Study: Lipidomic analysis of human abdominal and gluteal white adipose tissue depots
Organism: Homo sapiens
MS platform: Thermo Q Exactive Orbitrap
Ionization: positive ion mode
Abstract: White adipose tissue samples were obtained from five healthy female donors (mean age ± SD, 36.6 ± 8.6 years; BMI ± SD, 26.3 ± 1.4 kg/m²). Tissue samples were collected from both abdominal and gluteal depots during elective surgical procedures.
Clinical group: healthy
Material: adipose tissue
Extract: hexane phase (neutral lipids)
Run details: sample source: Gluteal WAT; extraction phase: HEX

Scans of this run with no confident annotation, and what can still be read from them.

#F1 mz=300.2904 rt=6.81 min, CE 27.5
BIG PEAKS (>20%): 300.290 [C18H38NO2+ precursor],164.921
MID-SIZE PEAKS (5-20%): 104.071 [C4H10NO2+],89.060,58.066 [C3H8N+]
SMALL PEAKS (<5%): 57.071 [C4H9+],133.086,71.086 [C5H11+],232.908,100.076 [C5H10NO+],180.895,96.965,265.180,109.102 [C8H13+],83.086 [C6H11+],247.169,283.175,177.112,95.086 [C7H11+],69.071 [C5H9+],85.102 [C6H13+],149.118,62.061 [C2H8NO+],67.055,81.071,123.117,283.264,97.102,135.117,107.071,274.786,206.851,99.081,237.784,153.091,107.967
-> Ion formula C18H38NO2+; adduct and structure open. Estimated probability 0.99.

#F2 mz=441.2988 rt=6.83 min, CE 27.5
BIG PEAKS (>20%): 441.298 [C26H42NaO4+ precursor]
MID-SIZE PEAKS (5-20%): 315.157 [C17H24NaO4+],380.389,105.034 [C7H5O+],95.086 [C7H11+]
SMALL PEAKS (<5%): 96.964,83.086 [C6H11+],81.071 [C6H9+],90.977,57.071 [C4H9+],220.935,109.102 [C8H13+],101.060 [C5H9O2+],71.086 [C5H11+],171.006,133.086,67.055 [C5H7+],97.102 [C7H13+],129.055 [C6H9O3+],111.081 [C7H11O+],85.102 [C6H13+],373.158,89.060,69.071 [C5H9+],135.003,111.045 [C6H7O2+],164.921,373.122,80.949,108.896,85.066 [C5H9O+],119.086 [C9H11+],105.003
-> Likely Diisononyl phthalate, CC(C)CCCCCCOC(=O)c1ccccc1C(=O)OCCCCCCC(C)C or a close isomer (C26H42O4, [M+Na]+). Estimated probability 0.78.
Possible structures for C26H42O4 [M+Na]+ (probability): Diisononyl phthalate, CC(C)CCCCCCOC(=O)c1ccccc1C(=O)OCCCCCCC(C)C: 78%; Bis(3,5,5-trimethylhexyl) phthalate, CC(CCOC(=O)c1ccccc1C(=O)OCCC(C)CC(C)(C)C)CC(C)(C)C: 5%; Dinonyl phthalate, CCCCCCCCCOC(=O)c1ccccc1C(=O)OCCCCCCCCC: 4%; none of these: 13%

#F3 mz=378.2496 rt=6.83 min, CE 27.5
BIG PEAKS (>20%): 185.081 [C9H13O4+],129.019 [C5H5O4+]
MID-SIZE PEAKS (5-20%): 245.139 [C12H21O5+],164.921,157.013 [C6H5O5+],96.963
SMALL PEAKS (<5%): 89.060 [C4H9O2+],57.071 [C4H9+],189.076 [C8H13O5+],224.877,259.154 [C13H23O5+],147.029,217.072,80.948,203.092
-> [M+NH4]+ of C18H32O7, probably Tributyl citrate, CCCCOC(=O)CC(O)(CC(=O)OCCCC)C(=O)OCCCC. Likely class: Carboxylic acids and derivatives. Estimated probability 0.72.
Possible structures for C18H32O7 [M+NH4]+ (probability): Tributyl citrate, CCCCOC(=O)CC(O)(CC(=O)OCCCC)C(=O)OCCCC: 72%; tris(2-methylpropyl) 2-hydroxypropane-1,2,3-tricarboxylate, CC(C)COC(=O)CC(O)(CC(=O)OCC(C)C)C(=O)OCC(C)C: 5%; dibutyl 2-(1-butylperoxyethenyl)-2-hydroxybutanedioate, C=C(OOCCCC)C(O)(CC(=O)OCCCC)C(=O)OCCCC: 3%; none of these: 20%

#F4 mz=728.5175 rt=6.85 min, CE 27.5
BIG PEAKS (>20%): 135.117,89.060 [C4H9O2+],133.086 [C6H13O3+],177.113 [C8H17O4+],121.102,107.086 [C8H11+]
MID-SIZE PEAKS (5-20%): 83.086 [C6H11+],191.180 [C14H23+],149.118,149.133,69.071 [C5H9+],71.086 [C5H11+],57.071 [C4H9+],109.101 [C8H13+],107.071 [C4H11O3+],93.071 [C7H9+],95.086 [C7H11+],85.102 [C6H13+],239.149 [C10H23O6+],283.175,87.045 [C4H7O2+],195.123 [C8H19O5+],327.202 [C14H31O8+],97.102 [C7H13+]
SMALL PEAKS (<5%): 121.123,81.071 [C6H9+],123.117,87.081,371.164,96.965,96.962,313.276,105.071,137.133,67.055,283.264
-> Ion formula probably C36H74NO13+. This spectrum alone may not be enough to confirm it. Estimated probability 0.81.
Possible structures for C36H70O13 [M+NH4]+ (probability): CCCCCCCCCC(=O)OCCOCCOCCOCCOCCOCCOCCOCCOCCOCCOC(=O)CCCCC: 12%; CCCCC(CC)C(=O)OCCOCCOCCOCCOCCOCCOCCOCCOCCOCCOC(=O)C(CC)CCCC: 8%; CCCCCCCC(=O)OCCOCCOCCOCCOCCOCCOCCOCCOCCOCCOC(=O)C(CC)CCCC: 4%; none of these: 76%

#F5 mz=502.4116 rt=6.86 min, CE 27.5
BIG PEAKS (>20%): 313.274 [C19H37O3+],109.102 [C8H13+],229.144 [C12H21O4+],467.373,95.086 [C7H11+],96.964,57.071 [C4H9+],67.055 [C5H7+],337.217,71.086 [C5H11+],357.148,89.060,327.253 [C19H35O4+],164.921,107.967,81.071 [C6H9+],173.118 [C9H17O3+],306.853,80.949,113.060 [C6H9O2+],131.071 [C6H11O3+],69.071 [C5H9+],85.102 [C6H13+],127.112 [C8H15O+],101.060 [C5H9O2+],111.117 [C8H15+],229.107 [C11H17O5+],141.091 [C8H13O2+]
MID-SIZE PEAKS (5-20%): 341.233,155.072 [C8H11O3+],215.128 [C11H19O4+],201.149 [C11H21O3+],165.091 [C10H13O2+],83.086 [C6H11+],128.954,452.963
-> Ion formula probably C28H56NO6+.

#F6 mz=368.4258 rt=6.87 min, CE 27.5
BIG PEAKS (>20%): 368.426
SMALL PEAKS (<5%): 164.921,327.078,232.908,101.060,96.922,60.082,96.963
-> Ion formula probably C25H54N+.

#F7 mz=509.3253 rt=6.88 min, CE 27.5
BIG PEAKS (>20%): 89.060,133.086,135.117,136.120,57.071 [C4H9+],95.086 [C7H11+],83.086 [C6H11+],195.123 [C8H19O5+],85.102 [C6H13+],96.965,109.102 [C8H13+],90.064,192.183,149.118,71.086 [C5H11+],69.071 [C5H9+],121.102
MID-SIZE PEAKS (5-20%): 149.133,177.113,196.127,191.180 [C14H23+],97.102 [C7H13+],306.853,134.090,239.150 [C10H23O6+],81.071 [C6H9+],288.922,107.086 [C8H11+],164.921,240.153,135.003,123.117,108.089,151.097 [C6H15O4+],283.175,67.055 [C5H7+]
-> Ion formula probably C27H50KO6+.

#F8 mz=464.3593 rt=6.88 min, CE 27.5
BIG PEAKS (>20%): 135.117,89.060,133.086,71.086 [C5H11+],195.123 [C8H19O5+],239.149 [C10H23O6+],57.071 [C4H9+],191.180 [C14H23+],85.102 [C6H13+]
MID-SIZE PEAKS (5-20%): 109.102 [C8H13+],121.102,107.086 [C8H11+],83.086 [C6H11+],151.097 [C6H15O4+],149.024 [C8H5O3+],95.086 [C7H11+],153.128 [C10H17O+],66.066,107.071 [C4H11O3+],149.133,107.967,149.118,69.071 [C5H9+],90.977,164.921,177.113,96.965,125.097 [C8H13O+],158.965,74.097,209.191 [C14H25O+],97.102 [C7H13+]
SMALL PEAKS (<5%): 93.071 [C7H9+],97.065 [C6H9O+],171.138 [C10H19O2+],66.064
-> Ion formula probably C24H50NO7+. This spectrum alone may not be enough to confirm it. Estimated probability 0.81. The spectrum may be mixed.
Possible structures for C24H46O7 [M+NH4]+ (probability): Tetraethylene glycol di(2-ethylhexanoate), CCCCC(CC)C(=O)OCCOCCOCCOCCOC(=O)C(CC)CCCC: 48%; 2-[2-[2-(2-octanoyloxyethoxy)ethoxy]ethoxy]ethyl octanoate, CCCCCCCC(=O)OCCOCCOCCOCCOC(=O)CCCCCCC: 3%; none of these: 49%

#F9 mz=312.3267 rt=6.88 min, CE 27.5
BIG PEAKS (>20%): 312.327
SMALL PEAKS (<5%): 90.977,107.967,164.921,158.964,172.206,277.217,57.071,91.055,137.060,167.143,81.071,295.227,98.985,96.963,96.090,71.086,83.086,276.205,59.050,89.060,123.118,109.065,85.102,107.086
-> Ion formula probably C20H42NO+. This spectrum alone may not be enough to confirm it. The spectrum may be mixed.

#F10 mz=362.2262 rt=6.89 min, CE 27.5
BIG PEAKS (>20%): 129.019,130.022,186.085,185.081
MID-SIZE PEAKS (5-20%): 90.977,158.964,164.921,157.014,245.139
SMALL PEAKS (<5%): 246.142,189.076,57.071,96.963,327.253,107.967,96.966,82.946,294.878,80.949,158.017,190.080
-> [M+H]+ of C18H32O7, probably Tributyl citrate, CCCCOC(=O)CC(O)(CC(=O)OCCCC)C(=O)OCCCC. The selected precursor is its M+1 isotope peak. Estimated probability 0.77.

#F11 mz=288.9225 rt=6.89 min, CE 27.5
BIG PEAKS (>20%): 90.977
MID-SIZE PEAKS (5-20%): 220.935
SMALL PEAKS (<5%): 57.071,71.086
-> Reads as inorganic or metal-containing ion. Estimated probability 0.80.

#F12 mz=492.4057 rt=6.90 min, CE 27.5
BIG PEAKS (>20%): 270.243 [C16H32NO2+],71.086 [C5H11+],85.102 [C6H13+],57.071 [C4H9+],149.024 [C8H5O3+],89.060,492.405 [C30H54NO4+ precursor],90.977,220.935,133.086
MID-SIZE PEAKS (5-20%): 288.923,135.003,164.921,372.168,322.826,209.081 [C11H13O4+],99.117 [C7H15+],60.082,96.963,149.118,107.967,306.852,69.071 [C5H9+],107.071 [C4H11O3+],167.034 [C8H7O4+],177.112,486.342,73.029 [C3H5O2+],482.921,191.071 [C11H11O3+],96.966,195.123,101.060 [C5H9O2+]
SMALL PEAKS (<5%): 135.117,445.793,158.965
-> Ion formula probably C30H54NO4+. Estimated probability 0.74.

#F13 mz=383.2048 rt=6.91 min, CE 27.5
BIG PEAKS (>20%): 383.205 [C18H32NaO7+ precursor]
MID-SIZE PEAKS (5-20%): 327.142 [C14H24NaO7+],267.121 [C12H20NaO5+]
SMALL PEAKS (<5%): 281.136,164.921,207.063 [C9H12NaO4+],95.086 [C7H11+],271.079 [C10H16NaO7+],71.086 [C5H11+],225.074,109.102,96.963,81.071
-> [M+Na]+ of C18H32O7, probably Tributyl citrate, CCCCOC(=O)CC(O)(CC(=O)OCCCC)C(=O)OCCCC. Estimated probability 0.89.
Possible structures for C18H32O7 [M+Na]+ (probability): Tributyl citrate, CCCCOC(=O)CC(O)(CC(=O)OCCCC)C(=O)OCCCC: 89%; tris(2-methylpropyl) 2-hydroxypropane-1,2,3-tricarboxylate, CC(C)COC(=O)CC(O)(CC(=O)OCC(C)C)C(=O)OCC(C)C: 6%; none of these: 5%

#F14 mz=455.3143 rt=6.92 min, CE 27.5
BIG PEAKS (>20%): 455.314 [C27H44NaO4+ precursor]
SMALL PEAKS (<5%): 329.173 [C18H26NaO4+],315.158 [C17H24NaO4+],107.967,80.949,57.071 [C4H9+],90.977,71.086 [C5H11+],95.086 [C7H11+],171.006,143.071 [C7H11O3+],109.102 [C8H13+],81.071 [C6H9+],97.102 [C7H13+],164.921,83.086 [C6H11+],175.016,96.963,125.097 [C8H13O+],85.102 [C6H13+],414.271,89.060,96.966,69.071 [C5H9+],123.117,189.016 [C8H6NaO4+],98.919,306.853,286.803,185.869
-> [M+Na]+ of C27H44O4; a weak lead is 2-O-decyl 1-O-nonyl benzene-1,2-dicarboxylate, CCCCCCCCCCOC(=O)c1ccccc1C(=O)OCCCCCCCCC or something close to it. Likely class: Benzene and substituted derivatives. Estimated probability 0.51.
Possible structures for C27H44O4 [M+Na]+ (probability): 2-O-decyl 1-O-nonyl benzene-1,2-dicarboxylate, CCCCCCCCCCOC(=O)c1ccccc1C(=O)OCCCCCCCCC: 16%; CC(C)CCCCCCCOC(=O)c1ccccc1C(=O)OCCCCCCC(C)C: 7%; 2-O-(8-methylnonyl) 1-O-nonyl benzene-1,2-dicarboxylate, CCCCCCCCCOC(=O)c1ccccc1C(=O)OCCCCCCCC(C)C: 5%; 1-O-decyl 2-O-(7-methyloctyl) benzene-1,2-dicarboxylate, CCCCCCCCCCOC(=O)c1ccccc1C(=O)OCCCCCCC(C)C: 3%; none of these: 69%

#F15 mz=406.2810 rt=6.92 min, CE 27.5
BIG PEAKS (>20%): 185.081 [C9H13O4+],129.019 [C5H5O4+],96.963
MID-SIZE PEAKS (5-20%): 164.921,245.139 [C12H21O5+],57.071 [C4H9+],259.155 [C13H23O5+],82.946,212.119,80.949,157.013 [C6H5O5+],222.880,363.022,203.092 [C9H15O5+],107.967
SMALL PEAKS (<5%): 98.993,90.978,285.052,171.146,237.731,132.864
-> [M+NH4]+ of C20H36O7; a weak lead is CCCCCCOC(=O)C(O)(CC(=O)OCCCC)CC(=O)OCCCC or something close to it. Likely class: Carboxylic acids and derivatives. Estimated probability 0.52.
Possible structures for C20H36O7 [M+NH4]+ (probability): CCCCCCOC(=O)C(O)(CC(=O)OCCCC)CC(=O)OCCCC: 41%; CCCCCCOC(=O)CC(O)(CC(=O)OCCCC)C(=O)OCCCC (in silico): 7%; none of these: 52%

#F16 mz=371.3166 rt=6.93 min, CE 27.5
BIG PEAKS (>20%): 129.055 [C6H9O3+],147.065 [C6H11O4+],101.060 [C5H9O2+],268.264,91.058,71.086 [C5H11+],111.045 [C6H7O2+],57.071 [C4H9+],171.102 [C9H15O3+],285.010
MID-SIZE PEAKS (5-20%): 133.105,73.048,89.060,345.069,231.160 [C12H23O4+],189.113 [C9H17O4+],81.071 [C6H9+],96.966,329.085
SMALL PEAKS (<5%): 133.086,95.086 [C7H11+],355.070,164.921,109.102,82.946,135.117,107.967,55.055,83.050,69.071,83.086,207.123,299.062,161.117,114.074,303.021
-> Tentatively Di(2-ethylhexyl) adipate, CCCCC(CC)COC(=O)CCCCC(=O)OCC(CC)CCCC (C22H42O4, [M+H]+). Estimated probability 0.67.
Possible structures for C22H42O4 [M+H]+ (probability): Di(2-ethylhexyl) adipate, CCCCC(CC)COC(=O)CCCCC(=O)OCC(CC)CCCC: 67%; Dioctyl adipate, CCCCCCCCOC(=O)CCCCC(=O)OCCCCCCCC: 8%; none of these: 25%
